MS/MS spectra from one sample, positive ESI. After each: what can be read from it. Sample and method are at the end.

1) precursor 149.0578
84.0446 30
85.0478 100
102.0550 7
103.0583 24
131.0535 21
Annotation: Tentative composition C7H10NaO2+. This ion alone may not settle the call. Some main peaks are unassigned, so the spectrum may be mixed. RT 1.4 min.

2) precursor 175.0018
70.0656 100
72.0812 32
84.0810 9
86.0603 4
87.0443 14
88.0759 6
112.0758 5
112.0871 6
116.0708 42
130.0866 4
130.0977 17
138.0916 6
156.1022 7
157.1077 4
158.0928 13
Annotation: Unassigned. RT 1.3 min.

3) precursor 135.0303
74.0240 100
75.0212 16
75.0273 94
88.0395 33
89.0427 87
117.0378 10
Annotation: Composition C5H3N4O+; not identified further. This ion alone may not settle the call. Some main peaks are unassigned, so the spectrum may be mixed. RT 1.4 min.

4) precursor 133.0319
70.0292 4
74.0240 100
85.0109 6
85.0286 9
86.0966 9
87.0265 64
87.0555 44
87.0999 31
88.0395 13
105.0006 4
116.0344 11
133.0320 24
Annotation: Composition C5H9O2S+; not identified further. This scan alone may not settle the call. Some main peaks are unassigned, so the spectrum may be mixed. RT 1.3 min.

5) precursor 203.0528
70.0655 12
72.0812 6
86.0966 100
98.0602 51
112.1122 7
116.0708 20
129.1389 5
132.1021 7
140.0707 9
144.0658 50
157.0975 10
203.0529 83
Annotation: Small ions: 98.0602 C5H8NO+. RT 1.3 min.

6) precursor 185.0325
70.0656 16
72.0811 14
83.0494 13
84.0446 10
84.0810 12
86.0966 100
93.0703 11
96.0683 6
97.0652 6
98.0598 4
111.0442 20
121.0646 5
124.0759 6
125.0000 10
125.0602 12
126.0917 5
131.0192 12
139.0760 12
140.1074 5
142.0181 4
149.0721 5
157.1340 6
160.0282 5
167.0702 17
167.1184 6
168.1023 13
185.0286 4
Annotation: Tentative composition C5H10KN2O3+. This ion alone may not settle the call. RT 1.3 min.

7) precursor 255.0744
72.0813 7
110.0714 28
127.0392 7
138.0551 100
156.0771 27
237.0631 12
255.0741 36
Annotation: Tentatively 2,5-Bis(acetylamino)pentanoic acid, CC(=O)NCCCC(NC(C)=O)C(=O)O or a related isomer (C9H16N2O4, [M+K]+). Estimated probability 0.55. RT 1.3 min.
Structure candidates for C9H16N2O4 [M+K]+, most likely first: 2,5-Bis(acetylamino)pentanoic acid, CC(=O)NCCCC(NC(C)=O)C(=O)O: 42%; something else: 58%
Fragment ions: 72.0813 = C4H10N+ (loss of C5H6KNO4); 127.0392 = C6H7O3+ (loss of C3H9KN2O); 138.0551 = C7H8NO2+ (loss of C2H8KNO2); 237.0631 = C9H14KN2O3+ (loss of H2O); 255.0741 = C9H16KN2O4+ precursor

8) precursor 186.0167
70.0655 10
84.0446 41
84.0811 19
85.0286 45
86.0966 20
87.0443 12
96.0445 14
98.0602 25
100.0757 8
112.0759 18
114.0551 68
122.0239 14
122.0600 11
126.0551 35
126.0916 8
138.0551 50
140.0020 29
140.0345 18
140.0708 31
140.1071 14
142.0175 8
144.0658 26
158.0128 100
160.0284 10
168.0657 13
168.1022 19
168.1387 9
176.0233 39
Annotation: Composition C5H9KNO4+; not identified further. This ion alone may not settle the call. Some main peaks are unassigned, so the spectrum may be mixed. RT 1.4 min.

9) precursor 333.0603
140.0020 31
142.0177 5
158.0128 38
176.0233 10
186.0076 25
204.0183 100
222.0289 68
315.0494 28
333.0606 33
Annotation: Likely metal adduct ion. Estimated probability 0.72. RT 1.4 min.

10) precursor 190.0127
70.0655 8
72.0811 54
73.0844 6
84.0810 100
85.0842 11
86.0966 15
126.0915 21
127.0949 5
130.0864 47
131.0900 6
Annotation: Unknown. RT 1.3 min.

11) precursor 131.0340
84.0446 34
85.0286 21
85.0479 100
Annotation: Likely formula C5H6O4 ([M+H]+, ion C5H7O4+). Some main peaks are unassigned, so the spectrum may be mixed. RT 1.4 min.

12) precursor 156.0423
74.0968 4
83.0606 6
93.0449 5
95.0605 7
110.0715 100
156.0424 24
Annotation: No annotation. RT 1.3 min.

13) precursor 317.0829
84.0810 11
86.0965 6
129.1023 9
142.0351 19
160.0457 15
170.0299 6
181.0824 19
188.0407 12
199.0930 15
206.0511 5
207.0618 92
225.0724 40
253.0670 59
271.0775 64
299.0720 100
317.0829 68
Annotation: Precursor loses H2O to 299.0720, CH2O2 to 271.0775, CH2O2 + H2O to 253.0670, C5H7NO3 to 188.0407. Small ions: 86.0965 C5H12N+, 84.0810 C5H10N+. RT 1.4 min.

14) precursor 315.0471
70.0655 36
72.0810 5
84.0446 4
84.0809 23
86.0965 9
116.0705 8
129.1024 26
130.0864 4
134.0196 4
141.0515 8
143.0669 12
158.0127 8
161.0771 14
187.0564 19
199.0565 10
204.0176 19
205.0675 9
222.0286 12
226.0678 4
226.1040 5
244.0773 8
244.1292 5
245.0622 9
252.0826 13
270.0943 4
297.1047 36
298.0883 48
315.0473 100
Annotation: Small ions: 116.0705 C5H10NO2+, 86.0965 C5H12N+, 84.0809 C5H10N+, 84.0446 C4H6NO+, 72.0810 C4H10N+, 70.0655 C4H8N+. Often a marker: 86.0965 (leucine or isoleucine immonium), 84.0809 (lysine or pipecolate immonium), 70.0655 (proline immonium); isomers are possible. RT 1.3 min.

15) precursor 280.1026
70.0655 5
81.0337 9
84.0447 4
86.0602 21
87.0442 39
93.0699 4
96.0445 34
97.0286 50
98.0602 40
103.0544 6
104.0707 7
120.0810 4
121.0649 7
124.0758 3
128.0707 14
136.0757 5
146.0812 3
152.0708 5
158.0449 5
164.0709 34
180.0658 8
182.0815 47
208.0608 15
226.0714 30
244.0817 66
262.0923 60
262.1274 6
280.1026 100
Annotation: Likely formula C10H17NO8 ([M+H]+, ion C10H18NO8+). Estimated probability 0.80. RT 1.4 min.
Structure candidates for C10H17NO8 [M+H]+, most likely first: O=C(O)CCCNC(=O)C1OC(O)C(O)C(O)C1O (in silico): 12%; something else: 88%
Fragment ions: 70.0655 = C4H8N+; 81.0337 = C5H5O+ (loss of C5H13NO7); 84.0447 = C4H6NO+ (loss of C6H12O7); 86.0602 = C4H8NO+ (loss of C6H10O7); 87.0442 = C4H7O2+ (loss of C6H11NO6); 93.0699 = C7H9+ (loss of C3H9NO8); 96.0445 = C5H6NO+ (loss of C5H12O7); 97.0286 = C5H5O2+ (loss of C5H13NO6); 98.0602 = C5H8NO+ (loss of C5H10O7); 103.0544 = C8H7+ (loss of C2H11NO8); 104.0707 = C4H10NO2+ (loss of C6H8O6); 120.0810 = C8H10N+ (loss of C2H8O8); 121.0649 = C8H9O+ (loss of C2H9NO7); 124.0758 = C7H10NO+ (loss of C3H8O7); 128.0707 = C6H10NO2+ (loss of C4H8O6); 136.0757 = C8H10NO+ (loss of C2H8O7); 146.0812 = C6H12NO3+ (loss of C4H6O5); 152.0708 = C8H10NO2+ (loss of C2H8O6); 158.0449 = C6H8NO4+ (loss of C4H10O4); 164.0709 = C9H10NO2+ (loss of CH8O6); 180.0658 = C9H10NO3+ (loss of CH8O5); 182.0815 = C9H12NO3+ (loss of CH6O5); 208.0608 = C10H10NO4+ (loss of H8O4); 226.0714 = C10H12NO5+ (loss of 3 H2O); 244.0817 = C10H14NO6+ (loss of 2 H2O); 262.0923 = C10H16NO7+ (loss of H2O); 280.1026 = C10H18NO8+ precursor

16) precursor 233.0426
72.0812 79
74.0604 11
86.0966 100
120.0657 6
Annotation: Small ions: 74.0604 C3H8NO+, 72.0812 C4H10N+. RT 1.3 min.

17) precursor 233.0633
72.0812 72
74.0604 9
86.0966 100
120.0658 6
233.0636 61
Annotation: Small ions: 74.0604 C3H8NO+. RT 1.3 min.

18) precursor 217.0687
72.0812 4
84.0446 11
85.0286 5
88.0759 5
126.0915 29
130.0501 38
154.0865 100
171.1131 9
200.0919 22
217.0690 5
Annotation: Composition C7H14NaO6+; not identified further. This scan alone may not settle the call. Some main peaks are unassigned, so the spectrum may be mixed. RT 1.3 min.

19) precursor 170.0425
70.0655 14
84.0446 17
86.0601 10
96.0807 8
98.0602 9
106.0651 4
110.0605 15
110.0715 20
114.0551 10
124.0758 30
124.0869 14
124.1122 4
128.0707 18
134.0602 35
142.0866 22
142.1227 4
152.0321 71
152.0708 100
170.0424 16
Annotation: Composition C5H9NNaO4+; not identified further. RT 1.4 min.

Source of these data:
Sample origin: Solanum lycopersicum
Instrument: Q Exactive
Study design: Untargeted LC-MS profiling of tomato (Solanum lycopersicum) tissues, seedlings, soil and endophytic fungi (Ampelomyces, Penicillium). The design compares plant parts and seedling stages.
Material: Mesocarp
Extract: methanol-water (1:1)
Method: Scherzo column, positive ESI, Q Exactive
Study: Tomato Endophyte Positive Mode
Accession: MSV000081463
